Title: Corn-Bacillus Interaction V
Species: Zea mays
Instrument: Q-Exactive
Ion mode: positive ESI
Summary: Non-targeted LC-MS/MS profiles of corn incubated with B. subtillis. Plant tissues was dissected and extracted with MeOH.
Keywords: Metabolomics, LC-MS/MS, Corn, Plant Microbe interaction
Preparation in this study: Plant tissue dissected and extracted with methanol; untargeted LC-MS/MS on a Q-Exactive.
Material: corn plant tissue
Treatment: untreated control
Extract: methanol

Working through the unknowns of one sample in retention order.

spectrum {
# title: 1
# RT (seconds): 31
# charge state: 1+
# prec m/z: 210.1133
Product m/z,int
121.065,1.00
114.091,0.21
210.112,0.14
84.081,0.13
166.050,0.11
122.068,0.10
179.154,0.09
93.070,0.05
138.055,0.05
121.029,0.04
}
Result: C11H16NO3+; most likely C11H15NO3 as [M+H]+. No structure assigned. This scan alone may not settle the call. (p = 0.75).
Fragment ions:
- 84.081 C5H10N+
- 93.070 C7H9+
- 114.091 C6H12NO+ (C5H4O2 lost)
- 121.029 C7H5O2+ (C4H11NO lost)
- 121.065 C8H9O+ (C3H7NO2 lost)
- 138.055 C7H8NO2+ (C4H8O lost)
- 166.050 C8H8NO3+ (C3H8 lost)
- 210.112 C11H16NO3+ precursor

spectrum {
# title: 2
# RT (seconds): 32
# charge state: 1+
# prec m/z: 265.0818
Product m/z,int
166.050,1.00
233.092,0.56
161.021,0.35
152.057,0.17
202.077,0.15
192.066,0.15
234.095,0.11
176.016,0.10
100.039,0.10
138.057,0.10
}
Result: Small ions: 100.039 C4H6NO2+. Formula: undetermined. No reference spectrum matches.

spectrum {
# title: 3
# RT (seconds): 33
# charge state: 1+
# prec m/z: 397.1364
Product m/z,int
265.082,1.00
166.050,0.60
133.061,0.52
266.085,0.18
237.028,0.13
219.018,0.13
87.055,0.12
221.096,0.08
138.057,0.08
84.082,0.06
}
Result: Small ions: 87.055 C3H7N2O+, 84.082 C5H10N+. Candidate ion formulas, none certain: C16H21N4O8+ (90% of fragment height); C17H25N4O3S2+ (94% of fragment height). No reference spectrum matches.

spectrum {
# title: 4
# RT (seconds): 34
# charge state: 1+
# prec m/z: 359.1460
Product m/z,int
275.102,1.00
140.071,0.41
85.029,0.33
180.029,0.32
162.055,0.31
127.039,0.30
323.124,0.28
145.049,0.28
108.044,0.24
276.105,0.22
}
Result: Precursor loses 2 H2O to 323.124. Small ions: 127.039 C6H7O3+, 85.029 C4H5O2+. Formula: undetermined. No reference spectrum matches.

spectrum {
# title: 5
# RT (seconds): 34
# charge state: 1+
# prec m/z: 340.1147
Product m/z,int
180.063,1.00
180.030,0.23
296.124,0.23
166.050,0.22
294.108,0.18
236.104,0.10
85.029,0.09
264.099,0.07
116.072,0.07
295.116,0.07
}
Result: Precursor loses CO2 to 296.124, CH2O2 to 294.108. Candidate ion formulas, none certain: C14H18N3O7+ (72% of fragment height). Top candidate: [M+H]+ of C14H17N3O7. Under C14H18N3O7+: fragments: 296.124 C13H18N3O5+, 294.108 C13H16N3O5+, 264.099 C12H14N3O4+, 236.104 C11H14N3O3+, 180.030 C8H6NO4+, 166.050 C8H8NO3+, 85.029 C4H5O2+. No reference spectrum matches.

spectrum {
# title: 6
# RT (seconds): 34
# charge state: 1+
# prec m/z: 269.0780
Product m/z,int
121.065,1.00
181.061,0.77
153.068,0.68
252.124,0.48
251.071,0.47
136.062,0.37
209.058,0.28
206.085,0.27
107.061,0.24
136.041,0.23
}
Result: Formula: undetermined. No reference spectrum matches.

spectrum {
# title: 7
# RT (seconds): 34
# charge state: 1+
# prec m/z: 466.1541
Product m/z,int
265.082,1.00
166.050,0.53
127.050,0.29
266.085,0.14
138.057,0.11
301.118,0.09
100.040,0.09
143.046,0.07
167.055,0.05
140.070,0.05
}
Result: Small ions: 127.050 C5H7N2O2+, 100.040 C4H6NO2+. Formula: undetermined. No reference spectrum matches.

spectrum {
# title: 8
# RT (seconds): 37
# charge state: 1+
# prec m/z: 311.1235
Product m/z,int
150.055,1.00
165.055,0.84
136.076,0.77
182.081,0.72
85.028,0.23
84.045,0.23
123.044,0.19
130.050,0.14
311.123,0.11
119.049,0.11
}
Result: [M+H]+ of C14H18N2O6, probably Glutamyltyrosine, NC(CCC(=O)NC(Cc1ccc(O)cc1)C(=O)O)C(=O)O. Class: Carboxylic acids and derivatives. (p = 0.85).
Fragment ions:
- 84.045 C4H6NO+
- 85.028 C4H5O2+
- 119.049 C8H7O+
- 123.044 C7H7O2+
- 130.050 C5H8NO3+
- 136.076 C8H10NO+ tyrosine immonium
- 150.055 C8H8NO2+
- 165.055 C9H9O3+
- 182.081 C9H12NO3+
- 311.123 C14H19N2O6+ precursor
Chance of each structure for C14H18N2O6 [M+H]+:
- Glutamyltyrosine, NC(CCC(=O)NC(Cc1ccc(O)cc1)C(=O)O)C(=O)O, p=0.85
- something else, p=0.15

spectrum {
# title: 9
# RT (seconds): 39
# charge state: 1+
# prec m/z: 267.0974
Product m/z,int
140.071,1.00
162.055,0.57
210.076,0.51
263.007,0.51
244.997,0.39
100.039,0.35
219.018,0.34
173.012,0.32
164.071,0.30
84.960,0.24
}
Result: Best ion formula, uncertain: C12H15N2O5+. (p = 0.83).
Fragment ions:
- 100.039 C4H6NO2+
- 140.071 C7H10NO2+
- 162.055 C9H8NO2+
- 164.071 C9H10NO2+
- 210.076 C10H12NO4+ (C2H3NO lost)

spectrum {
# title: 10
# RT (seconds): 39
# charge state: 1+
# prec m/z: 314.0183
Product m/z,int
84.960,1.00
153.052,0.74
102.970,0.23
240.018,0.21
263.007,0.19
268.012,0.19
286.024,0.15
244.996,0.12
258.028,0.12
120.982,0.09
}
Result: Precursor loses CO to 286.024, CH2O2 to 268.012, C2H2O3 to 240.018. Formula: undetermined. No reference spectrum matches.

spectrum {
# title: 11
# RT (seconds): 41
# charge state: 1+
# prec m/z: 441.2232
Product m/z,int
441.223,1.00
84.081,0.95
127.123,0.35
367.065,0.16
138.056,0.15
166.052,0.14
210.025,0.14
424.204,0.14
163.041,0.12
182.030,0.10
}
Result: Small ions: 127.123 C7H15N2+, 84.081 C5H10N+. Formula: undetermined. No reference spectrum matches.

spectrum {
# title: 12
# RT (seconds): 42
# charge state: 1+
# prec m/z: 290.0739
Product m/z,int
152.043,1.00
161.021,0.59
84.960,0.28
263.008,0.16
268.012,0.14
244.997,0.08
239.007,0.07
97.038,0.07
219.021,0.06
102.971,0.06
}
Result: Best ion formula, uncertain: C11H13N3NaO5+. (p = 0.58).
Fragment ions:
- 97.038 C2H6N2NaO+
- 152.043 C4H7N3NaO2+
- 161.021 C7H6NaO3+

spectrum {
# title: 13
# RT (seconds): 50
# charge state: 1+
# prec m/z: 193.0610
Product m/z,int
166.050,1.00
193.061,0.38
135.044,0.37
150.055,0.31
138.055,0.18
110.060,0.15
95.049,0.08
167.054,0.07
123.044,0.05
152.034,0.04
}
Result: C9H9N2O3+; most likely C9H8N2O3 as [M+H]+. No structure assigned. (p = 0.85).
Fragment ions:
- 95.049 C6H7O+ (C3H2N2O2 lost)
- 110.060 C6H8NO+ (C3HNO2 lost)
- 123.044 C7H7O2+ (C2H2N2O lost)
- 135.044 C8H7O2+ (CH2N2O lost)
- 138.055 C7H8NO2+ (C2HNO lost)
- 150.055 C8H8NO2+ (HNCO lost)
- 152.034 C7H6NO3+ (C2H3N lost)
- 166.050 C8H8NO3+ (HCN lost)
- 193.061 C9H9N2O3+ precursor

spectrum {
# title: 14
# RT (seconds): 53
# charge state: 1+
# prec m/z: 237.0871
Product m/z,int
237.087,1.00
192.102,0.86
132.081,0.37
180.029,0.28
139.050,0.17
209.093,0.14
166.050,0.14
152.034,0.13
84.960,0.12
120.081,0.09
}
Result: Best ion formula, uncertain: C11H13N2O4+. This scan alone may not settle the call. (p = 0.75).
Fragment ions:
- 120.081 C8H10N+
- 132.081 C9H10N+
- 139.050 C6H7N2O2+ (C5H6O2 lost)
- 152.034 C7H6NO3+ (C4H7NO lost)
- 166.050 C8H8NO3+ (C3H5NO lost)
- 180.029 C8H6NO4+ (C3H7N lost)
- 209.093 C10H13N2O3+ (CO lost)
- 237.087 C11H13N2O4+ precursor

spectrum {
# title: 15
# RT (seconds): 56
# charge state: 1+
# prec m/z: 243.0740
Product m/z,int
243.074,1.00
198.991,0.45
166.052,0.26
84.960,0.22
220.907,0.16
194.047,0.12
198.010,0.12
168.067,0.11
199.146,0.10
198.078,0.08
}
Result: Best ion formula, uncertain: C11H12N2NaO3+. This ion alone may not settle the call.

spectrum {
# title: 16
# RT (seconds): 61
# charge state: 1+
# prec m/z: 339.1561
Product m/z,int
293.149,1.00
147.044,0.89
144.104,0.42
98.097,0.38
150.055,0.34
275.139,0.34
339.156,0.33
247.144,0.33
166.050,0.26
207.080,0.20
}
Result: Precursor loses CH2O2 + H2O to 275.139. Small ions: 98.097 C6H12N+. Formula: undetermined. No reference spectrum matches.

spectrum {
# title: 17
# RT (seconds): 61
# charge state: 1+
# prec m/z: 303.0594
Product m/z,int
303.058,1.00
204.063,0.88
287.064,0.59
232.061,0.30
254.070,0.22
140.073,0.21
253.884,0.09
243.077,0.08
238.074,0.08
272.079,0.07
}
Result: Formula: undetermined. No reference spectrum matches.

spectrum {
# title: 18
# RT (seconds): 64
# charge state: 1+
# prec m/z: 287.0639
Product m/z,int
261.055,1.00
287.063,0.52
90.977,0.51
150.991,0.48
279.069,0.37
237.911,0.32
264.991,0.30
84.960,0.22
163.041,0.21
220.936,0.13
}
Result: Best ion formula, uncertain: C12H12N2NaO5+. This ion alone may not settle the call. Some main peaks are unassigned, so the spectrum may be mixed.

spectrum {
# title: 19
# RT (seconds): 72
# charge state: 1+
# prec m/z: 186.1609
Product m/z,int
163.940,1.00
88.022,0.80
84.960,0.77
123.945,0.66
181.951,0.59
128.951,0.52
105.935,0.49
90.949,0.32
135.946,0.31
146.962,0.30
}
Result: Formula: undetermined. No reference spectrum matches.

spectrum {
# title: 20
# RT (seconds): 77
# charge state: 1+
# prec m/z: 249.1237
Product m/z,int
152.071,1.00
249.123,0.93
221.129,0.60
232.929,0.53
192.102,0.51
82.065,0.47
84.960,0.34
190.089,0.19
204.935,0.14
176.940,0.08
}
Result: Best ion formula, uncertain: C13H17N2O3+. This spectrum alone may not be enough to confirm it. (p = 0.58).
Fragment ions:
- 82.065 C5H8N+
- 152.071 C8H10NO2+ (C5H7NO lost)
- 192.102 C11H14NO2+ (C2H3NO lost)
- 221.129 C12H17N2O2+ (CO lost)
- 249.123 C13H17N2O3+ precursor

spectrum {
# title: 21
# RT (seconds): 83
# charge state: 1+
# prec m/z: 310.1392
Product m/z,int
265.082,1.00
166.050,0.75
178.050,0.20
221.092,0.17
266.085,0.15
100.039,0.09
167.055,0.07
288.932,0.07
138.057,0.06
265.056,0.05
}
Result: Best ion formula, uncertain: C14H20N3O5+. (p = 0.78).
Fragment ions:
- 100.039 C4H6NO2+
- 166.050 C8H8NO3+
- 178.050 C9H8NO3+
- 221.092 C11H13N2O3+ (C3H7NO2 lost)
- 265.082 C12H13N2O5+ (C2H7N lost)

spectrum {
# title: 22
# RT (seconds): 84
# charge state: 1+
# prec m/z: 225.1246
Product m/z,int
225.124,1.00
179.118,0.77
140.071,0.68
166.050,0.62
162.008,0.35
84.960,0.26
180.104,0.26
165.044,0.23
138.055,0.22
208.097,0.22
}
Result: Precursor loses NH3 to 208.097, CH2O2 to 179.118, C3H9N to 166.050. Candidate ion formulas, none certain: C11H17N2O3+ (39% of fragment height). Top candidate: [M+H]+ of C11H16N2O3. Under C11H17N2O3+: fragment formulas: 208.097 C11H14NO3+, 179.118 C10H15N2O+, 166.050 C8H8NO3+, 140.071 C7H10NO2+, 138.055 C7H8NO2+. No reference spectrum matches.

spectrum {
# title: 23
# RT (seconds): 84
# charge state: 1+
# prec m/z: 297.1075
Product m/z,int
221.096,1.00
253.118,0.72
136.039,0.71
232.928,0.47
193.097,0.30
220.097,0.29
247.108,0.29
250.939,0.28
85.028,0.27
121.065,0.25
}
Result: Best ion formula, uncertain: C13H17N2O6+. This scan alone may not settle the call.

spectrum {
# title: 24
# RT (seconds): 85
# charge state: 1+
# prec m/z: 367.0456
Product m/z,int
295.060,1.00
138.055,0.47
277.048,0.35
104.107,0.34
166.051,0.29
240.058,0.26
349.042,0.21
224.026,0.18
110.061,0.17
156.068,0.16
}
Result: Small ions: 138.055 C7H8NO2+, 104.107 C5H14NO+. Candidate ion formulas, none certain: C12H17ClN2O7P+ (78% of fragment height). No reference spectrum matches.

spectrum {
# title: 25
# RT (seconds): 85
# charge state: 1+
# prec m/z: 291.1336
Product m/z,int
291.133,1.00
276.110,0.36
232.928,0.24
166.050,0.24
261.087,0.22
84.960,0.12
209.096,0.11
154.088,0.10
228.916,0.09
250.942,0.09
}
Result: Formula: undetermined. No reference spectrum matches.

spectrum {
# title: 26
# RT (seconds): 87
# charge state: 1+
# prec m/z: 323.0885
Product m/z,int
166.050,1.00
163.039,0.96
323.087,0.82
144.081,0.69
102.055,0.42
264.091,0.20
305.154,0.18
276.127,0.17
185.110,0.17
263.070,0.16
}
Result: Small ions: 144.081 C10H10N+, 102.055 C4H8NO2+. Candidate ion formulas, none certain: C14H15N2O7+ (61% of fragment height). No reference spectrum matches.

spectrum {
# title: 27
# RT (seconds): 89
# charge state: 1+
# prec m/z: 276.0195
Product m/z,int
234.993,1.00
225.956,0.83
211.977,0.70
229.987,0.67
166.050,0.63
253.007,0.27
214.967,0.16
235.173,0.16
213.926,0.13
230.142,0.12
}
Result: Formula: undetermined. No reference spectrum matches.

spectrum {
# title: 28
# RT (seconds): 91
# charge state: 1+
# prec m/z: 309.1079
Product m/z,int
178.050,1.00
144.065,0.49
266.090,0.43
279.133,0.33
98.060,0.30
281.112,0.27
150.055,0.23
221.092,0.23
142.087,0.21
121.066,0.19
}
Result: Precursor loses CO to 281.112. Small ions: 144.065 C6H10NO3+, 142.087 C7H12NO2+, 98.060 C5H8NO+. Candidate ion formulas, none certain: C14H17N2O6+ (59% of fragment height). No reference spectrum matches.

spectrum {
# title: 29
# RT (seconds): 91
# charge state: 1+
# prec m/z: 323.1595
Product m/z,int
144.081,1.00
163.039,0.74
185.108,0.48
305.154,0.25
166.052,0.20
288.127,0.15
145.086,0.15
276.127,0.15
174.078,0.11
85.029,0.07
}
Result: C16H23N2O5+; most likely C16H22N2O5 as [M+H]+. No structure assigned. (p = 0.90).
Fragment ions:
- 85.029 C4H5O2+
- 144.081 C10H10N+
- 163.039 C9H7O3+
- 166.052 C11H6N2+•
- 174.078 C10H10N2O+•
- 185.108 C12H13N2+
Chance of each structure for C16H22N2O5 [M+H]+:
- OCC1OC(O)C(NCCc2c[nH]c3ccccc23)C(O)C1O (in silico), p=0.09
- O=CC(NCCc1c[nH]c2ccccc12)C(O)C(O)C(O)CO (in silico), p=0.03
- OCC1OC(NCCc2c[nH]c3ccccc23)C(O)C(O)C1O (in silico), p=0.03
- something else, p=0.85

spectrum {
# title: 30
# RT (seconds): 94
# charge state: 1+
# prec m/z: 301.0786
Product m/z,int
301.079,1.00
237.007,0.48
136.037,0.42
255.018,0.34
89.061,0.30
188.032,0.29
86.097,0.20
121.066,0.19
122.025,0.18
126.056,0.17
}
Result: Small ions: 89.061 C4H9O2+, 86.097 C5H12N+. Formula: undetermined. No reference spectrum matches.
